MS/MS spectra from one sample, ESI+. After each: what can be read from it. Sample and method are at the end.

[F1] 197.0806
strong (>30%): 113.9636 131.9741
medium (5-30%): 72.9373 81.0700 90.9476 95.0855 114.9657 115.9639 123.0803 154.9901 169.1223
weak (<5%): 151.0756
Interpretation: Best ion formula, uncertain: C10H13O4+. The call may need more than this one scan. Some main peaks are unassigned, so the spectrum may be mixed. Elutes at 4.5 min.

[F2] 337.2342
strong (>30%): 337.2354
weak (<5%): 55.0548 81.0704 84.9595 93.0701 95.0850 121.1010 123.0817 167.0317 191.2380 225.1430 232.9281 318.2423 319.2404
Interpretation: Best ion formula, uncertain: C18H34NaO4+. The call may need more than this one scan. Elutes at 4.5 min.

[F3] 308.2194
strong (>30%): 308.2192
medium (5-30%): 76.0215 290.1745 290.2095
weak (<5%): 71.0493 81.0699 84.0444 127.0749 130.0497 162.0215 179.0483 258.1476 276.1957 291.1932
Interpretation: Best ion formula, uncertain: C16H31NNaO3+. Elutes at 4.5 min.

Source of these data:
Organism or sample type: Mus musculus
MS platform: Q Exactive
Study design: Mouse serum metabolomics comparing sleep-deprived mice with controls. Serum was collected at necropsy and analysed by untargeted LC-MS/MS in positive mode.
Run details: health: healthy; extract: methanol-water (4:1); treatment: control (no sleep deprivation); method: C18 reverse phase, positive mode, Q Exactive; material: serum; strain: C57BL/6N
Title: ONR Primary - plasma
Accession: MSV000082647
